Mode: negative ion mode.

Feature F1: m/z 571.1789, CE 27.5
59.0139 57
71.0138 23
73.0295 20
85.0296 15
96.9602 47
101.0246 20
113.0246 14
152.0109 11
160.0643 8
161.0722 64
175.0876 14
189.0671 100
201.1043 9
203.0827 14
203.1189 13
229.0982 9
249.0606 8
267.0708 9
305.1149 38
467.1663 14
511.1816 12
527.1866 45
By mass alone: 113.0246 C5H5O3-, 101.0246 C4H5O3-, 85.0296 C4H5O2-, 73.0295 C3H5O2-, 71.0138 C3H3O2-, 59.0139 C2H3O2-.

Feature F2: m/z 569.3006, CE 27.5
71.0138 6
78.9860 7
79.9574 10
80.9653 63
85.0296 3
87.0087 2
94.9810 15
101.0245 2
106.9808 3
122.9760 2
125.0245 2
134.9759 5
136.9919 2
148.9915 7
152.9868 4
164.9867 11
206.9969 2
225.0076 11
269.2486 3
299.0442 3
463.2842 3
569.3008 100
Tentatively the lipid SQMG 17:0 (C26H50O11S, [M-H]-). (p = 0.68).
Peak assignments: 569.3008 C26H49O11S- precursor | 299.0442 C9H15O9S- | 269.2486 C17H33O2- | 225.0076 C6H9O7S- | 164.9867 C4H5O5S- | 152.9868 C3H5O5S- | 148.9915 C4H5O4S- | 134.9759 C3H3O4S- | 106.9808 C2H3O3S- | 94.9810 CH3O3S- | 85.0296 C4H5O2- | 80.9653 HO3S- | 78.9860 CH3O2S- | 71.0138 C3H3O2-

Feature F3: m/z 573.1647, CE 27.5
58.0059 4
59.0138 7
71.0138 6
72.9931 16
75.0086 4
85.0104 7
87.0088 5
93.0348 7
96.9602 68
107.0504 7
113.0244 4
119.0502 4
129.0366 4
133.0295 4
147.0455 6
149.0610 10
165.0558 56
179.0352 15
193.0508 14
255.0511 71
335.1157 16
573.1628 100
Candidate ion formulas, none certain: C25H33O13S-, score 0.53. Under C25H33O13S-: main product ions: 255.0511 C11H11O7-, 193.0508 C10H9O4-, 179.0352 C9H7O4-, 165.0558 C9H9O3-, 149.0610 C9H9O2-, 147.0455 C9H7O2-, 133.0295 C8H5O2-, 119.0502 C8H7O-, 113.0244 C5H5O3-, 107.0504 C7H7O-, 96.9602 HO4S-, 93.0348 C6H5O-, 87.0088 C3H3O3-, 75.0086 C2H3O3-, 72.9931 C2HO3-, 71.0138 C3H3O2-, 59.0138 C2H3O2-.

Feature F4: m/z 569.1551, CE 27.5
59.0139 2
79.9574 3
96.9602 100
Candidate ion formulas, none certain: C22H33O15S-, score 0.10.

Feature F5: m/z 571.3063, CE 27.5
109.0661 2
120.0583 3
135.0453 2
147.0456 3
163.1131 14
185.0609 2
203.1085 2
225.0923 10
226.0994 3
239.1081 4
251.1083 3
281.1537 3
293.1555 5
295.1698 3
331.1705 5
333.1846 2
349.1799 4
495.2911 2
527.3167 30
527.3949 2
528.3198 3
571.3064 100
Candidate ion formulas, none certain: C28H47N2O8S-, score 0.17. Precursor loses CO2 to 527.3167. By mass alone: 163.1131 C11H15O-, 109.0661 C7H9O-.

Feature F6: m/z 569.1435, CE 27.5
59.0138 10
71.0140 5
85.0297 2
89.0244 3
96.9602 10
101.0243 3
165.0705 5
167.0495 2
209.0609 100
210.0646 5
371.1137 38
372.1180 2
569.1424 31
Tentative composition C26H30ClO12-. (p = 0.73).
Peak assignments: 569.1424 C26H30ClO12- precursor | 371.1137 C20H19O7- | 209.0609 C14H9O2- | 165.0705 C13H9- | 71.0140 C3H3O2- | 59.0138 C2H3O2-

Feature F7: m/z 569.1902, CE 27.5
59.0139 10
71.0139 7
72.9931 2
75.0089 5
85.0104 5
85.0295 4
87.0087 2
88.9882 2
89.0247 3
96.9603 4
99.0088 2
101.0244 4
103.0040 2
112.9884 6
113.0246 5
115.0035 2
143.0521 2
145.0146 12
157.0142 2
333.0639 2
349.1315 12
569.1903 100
By mass alone: 157.0142 C6H5O5-, 145.0146 C5H5O5-, 115.0035 C4H3O4-, 113.0246 C5H5O3-, 103.0040 C3H3O4-, 101.0244 C4H5O3-, 99.0088 C4H3O3-, 89.0247 C3H5O3-, 87.0087 C3H3O3-, 85.0295 C4H5O2-, 75.0089 C2H3O3-, 72.9931 C2HO3-, 71.0139 C3H3O2-, 59.0139 C2H3O2-. Often a marker: 113.0246 (hexuronic acid or hexose fragment), 89.0247 (lactate); isomers are possible.

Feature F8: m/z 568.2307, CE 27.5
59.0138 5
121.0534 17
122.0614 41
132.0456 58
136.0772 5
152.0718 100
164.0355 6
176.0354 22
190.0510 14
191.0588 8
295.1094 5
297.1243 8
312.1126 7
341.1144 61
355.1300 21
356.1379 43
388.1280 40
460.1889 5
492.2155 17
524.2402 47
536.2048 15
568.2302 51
Candidate ion formulas, none certain: C29H34N3O9-, score 0.43. Precursor loses CH4O to 536.2048, CO2 to 524.2402. By mass alone: 152.0718 C8H10NO2-, 136.0772 C8H10NO-, 122.0614 C7H8NO-.

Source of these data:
Study organism: Amorpha fruticosa
Acquired on: Q Exactive
Data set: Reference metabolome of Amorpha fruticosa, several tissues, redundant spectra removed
